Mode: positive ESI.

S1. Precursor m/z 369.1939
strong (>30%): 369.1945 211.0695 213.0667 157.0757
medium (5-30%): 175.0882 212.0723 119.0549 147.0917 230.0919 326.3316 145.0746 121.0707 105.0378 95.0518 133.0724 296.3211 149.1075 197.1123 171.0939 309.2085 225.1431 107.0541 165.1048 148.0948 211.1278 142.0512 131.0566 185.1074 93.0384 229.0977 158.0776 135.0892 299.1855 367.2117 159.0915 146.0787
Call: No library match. No confident formula. Fragments with one fitting formula: 157.0757 C10H9N2+, 149.1075 C9H13N2+. Elutes at 6.0 min.

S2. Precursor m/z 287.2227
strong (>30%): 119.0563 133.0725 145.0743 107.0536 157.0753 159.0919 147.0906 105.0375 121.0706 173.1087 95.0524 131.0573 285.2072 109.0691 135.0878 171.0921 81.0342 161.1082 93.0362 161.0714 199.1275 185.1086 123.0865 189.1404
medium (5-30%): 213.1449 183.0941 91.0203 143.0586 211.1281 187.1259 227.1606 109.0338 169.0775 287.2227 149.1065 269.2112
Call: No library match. No confident formula. Neutral losses: H2O to 269.2112. Fragments with one fitting formula: 171.0921 C11H11N2+. Elutes at 6.2 min.

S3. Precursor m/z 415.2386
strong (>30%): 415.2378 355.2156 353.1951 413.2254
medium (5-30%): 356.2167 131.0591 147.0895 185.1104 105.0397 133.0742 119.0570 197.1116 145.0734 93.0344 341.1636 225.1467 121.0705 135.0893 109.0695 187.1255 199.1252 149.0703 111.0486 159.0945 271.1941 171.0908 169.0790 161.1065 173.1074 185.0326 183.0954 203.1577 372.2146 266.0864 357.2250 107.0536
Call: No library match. No confident formula. Neutral losses: C2H4O2 to 355.2156. Elutes at 5.8 min.

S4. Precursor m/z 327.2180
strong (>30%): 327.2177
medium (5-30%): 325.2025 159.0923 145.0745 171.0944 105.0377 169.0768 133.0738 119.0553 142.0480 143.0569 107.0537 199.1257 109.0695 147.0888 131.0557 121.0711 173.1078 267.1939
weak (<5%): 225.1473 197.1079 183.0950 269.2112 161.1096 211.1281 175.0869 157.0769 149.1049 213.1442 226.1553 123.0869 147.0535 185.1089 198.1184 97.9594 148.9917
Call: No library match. No confident formula. Elutes at 6.2 min.

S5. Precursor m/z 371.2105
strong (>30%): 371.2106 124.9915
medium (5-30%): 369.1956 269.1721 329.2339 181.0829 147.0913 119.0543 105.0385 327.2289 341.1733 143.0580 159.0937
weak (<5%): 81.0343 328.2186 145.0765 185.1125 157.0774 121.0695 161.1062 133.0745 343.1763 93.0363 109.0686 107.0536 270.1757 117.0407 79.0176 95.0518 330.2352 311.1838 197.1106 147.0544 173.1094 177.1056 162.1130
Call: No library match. No confident formula. Fragments with one fitting formula: 162.1130 C7H16NO3+, 79.0176 C5H3O+. Elutes at 5.9 min.

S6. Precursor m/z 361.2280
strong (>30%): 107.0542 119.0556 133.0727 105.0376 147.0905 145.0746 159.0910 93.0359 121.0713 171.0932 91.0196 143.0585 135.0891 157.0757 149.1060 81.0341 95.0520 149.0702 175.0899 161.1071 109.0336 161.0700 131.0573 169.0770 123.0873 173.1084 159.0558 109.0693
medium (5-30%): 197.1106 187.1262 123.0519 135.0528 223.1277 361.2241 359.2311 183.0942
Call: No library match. No confident formula. Fragments with one fitting formula: 161.1071 C10H13N2+, 157.0757 C10H9N2+. Elutes at 5.8 min.

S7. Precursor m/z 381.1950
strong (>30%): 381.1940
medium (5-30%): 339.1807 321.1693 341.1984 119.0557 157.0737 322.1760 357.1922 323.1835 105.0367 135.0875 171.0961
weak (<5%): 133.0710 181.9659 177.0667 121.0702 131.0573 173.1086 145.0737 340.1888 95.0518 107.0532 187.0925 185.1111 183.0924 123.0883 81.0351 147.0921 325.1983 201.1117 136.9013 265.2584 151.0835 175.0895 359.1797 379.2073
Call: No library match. No confident formula. Elutes at 6.0 min.

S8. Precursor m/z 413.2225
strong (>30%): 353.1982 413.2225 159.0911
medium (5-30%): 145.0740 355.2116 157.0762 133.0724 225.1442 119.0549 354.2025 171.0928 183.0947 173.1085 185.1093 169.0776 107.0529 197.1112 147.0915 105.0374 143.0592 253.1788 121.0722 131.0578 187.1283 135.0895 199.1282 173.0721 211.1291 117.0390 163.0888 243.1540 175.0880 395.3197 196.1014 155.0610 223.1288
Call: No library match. No confident formula. Fragments with one fitting formula: 157.0762 C10H9N2+, 155.0610 C10H7N2+. Elutes at 5.8 min.

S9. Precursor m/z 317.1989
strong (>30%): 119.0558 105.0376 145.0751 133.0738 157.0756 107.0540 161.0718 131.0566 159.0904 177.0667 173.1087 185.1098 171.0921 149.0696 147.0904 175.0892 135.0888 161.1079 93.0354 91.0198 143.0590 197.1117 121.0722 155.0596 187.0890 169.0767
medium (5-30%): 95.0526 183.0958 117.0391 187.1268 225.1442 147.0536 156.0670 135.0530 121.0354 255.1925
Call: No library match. No confident formula. Fragments with one fitting formula: 171.0921 C11H11N2+, 161.1079 C10H13N2+, 157.0756 C10H9N2+. Elutes at 6.2 min.

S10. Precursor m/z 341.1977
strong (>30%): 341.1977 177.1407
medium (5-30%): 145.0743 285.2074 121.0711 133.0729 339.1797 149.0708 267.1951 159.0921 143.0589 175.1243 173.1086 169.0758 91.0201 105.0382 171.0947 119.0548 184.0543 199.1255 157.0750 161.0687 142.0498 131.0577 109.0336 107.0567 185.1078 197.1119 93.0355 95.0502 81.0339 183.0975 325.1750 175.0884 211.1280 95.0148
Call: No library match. No confident formula. Fragments with one fitting formula: 81.0339 C5H5O+. Elutes at 5.8 min.

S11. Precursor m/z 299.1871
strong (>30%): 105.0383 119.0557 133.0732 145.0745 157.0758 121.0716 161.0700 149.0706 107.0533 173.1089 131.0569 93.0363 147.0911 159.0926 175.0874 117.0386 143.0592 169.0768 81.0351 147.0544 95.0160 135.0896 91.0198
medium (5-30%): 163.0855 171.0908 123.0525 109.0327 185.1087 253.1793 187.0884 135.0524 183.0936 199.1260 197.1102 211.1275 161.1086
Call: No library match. No confident formula. Fragments with one fitting formula: 157.0758 C10H9N2+. Elutes at 6.0 min.

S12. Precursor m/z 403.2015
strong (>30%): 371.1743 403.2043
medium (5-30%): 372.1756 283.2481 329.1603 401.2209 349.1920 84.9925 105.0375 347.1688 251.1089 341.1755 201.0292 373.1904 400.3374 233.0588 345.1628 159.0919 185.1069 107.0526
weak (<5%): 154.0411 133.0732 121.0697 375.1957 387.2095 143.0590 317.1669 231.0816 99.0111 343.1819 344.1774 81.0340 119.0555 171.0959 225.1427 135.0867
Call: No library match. No confident formula. Neutral losses: CH4O to 371.1743. Elutes at 5.8 min.

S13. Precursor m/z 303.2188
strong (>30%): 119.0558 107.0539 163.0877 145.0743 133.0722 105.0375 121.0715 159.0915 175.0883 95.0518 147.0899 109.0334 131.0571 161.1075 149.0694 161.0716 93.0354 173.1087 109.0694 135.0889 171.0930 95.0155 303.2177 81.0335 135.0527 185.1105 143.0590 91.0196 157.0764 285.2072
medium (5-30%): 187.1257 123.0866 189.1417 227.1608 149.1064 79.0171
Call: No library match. No confident formula. Neutral losses: H2O to 285.2072. Fragments with one fitting formula: 161.1075 C10H13N2+, 157.0764 C10H9N2+, 81.0335 C5H5O+. Elutes at 6.1 min.

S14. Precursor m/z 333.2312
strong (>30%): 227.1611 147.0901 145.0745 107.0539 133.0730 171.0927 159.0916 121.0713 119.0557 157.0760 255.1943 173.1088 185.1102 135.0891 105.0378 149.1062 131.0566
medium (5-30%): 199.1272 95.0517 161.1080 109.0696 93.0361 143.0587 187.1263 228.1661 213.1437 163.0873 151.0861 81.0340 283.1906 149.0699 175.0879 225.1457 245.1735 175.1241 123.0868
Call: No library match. No confident formula. Fragments with one fitting formula: 157.0760 C10H9N2+, 81.0340 C5H5O+. Elutes at 6.1 min.

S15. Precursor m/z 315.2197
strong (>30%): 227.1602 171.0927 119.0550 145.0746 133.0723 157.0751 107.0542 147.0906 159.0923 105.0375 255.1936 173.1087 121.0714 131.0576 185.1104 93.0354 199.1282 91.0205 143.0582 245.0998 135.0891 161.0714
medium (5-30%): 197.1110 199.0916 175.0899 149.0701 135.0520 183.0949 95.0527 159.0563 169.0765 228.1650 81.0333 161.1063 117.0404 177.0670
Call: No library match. No confident formula. Fragments with one fitting formula: 169.0765 C11H9N2+, 81.0333 C5H5O+. Elutes at 6.1 min.

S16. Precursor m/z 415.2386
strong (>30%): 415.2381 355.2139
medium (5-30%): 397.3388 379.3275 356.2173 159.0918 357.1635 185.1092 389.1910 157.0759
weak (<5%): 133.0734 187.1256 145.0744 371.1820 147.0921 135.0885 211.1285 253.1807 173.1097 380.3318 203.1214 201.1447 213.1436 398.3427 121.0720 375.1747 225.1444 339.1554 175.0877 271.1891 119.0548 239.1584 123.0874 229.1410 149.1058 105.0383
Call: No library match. No confident formula. Fragments with one fitting formula: 157.0759 C10H9N2+. Elutes at 6.2 min.

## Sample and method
Organism: Sarcophyton glaucum
Instrument: maXis
Preparation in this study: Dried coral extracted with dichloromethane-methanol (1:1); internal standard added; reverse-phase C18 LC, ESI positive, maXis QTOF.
Method: C18 reverse phase, ESI positive, maXis
Extract: dichloromethane-methanol (1:1)
Latitude and longitude as deposited: 7.21 N, 134.38 E
Material: soft coral tissue, dried
Genotype: clade D
Data set: Sarcophyton coral samples from Palau
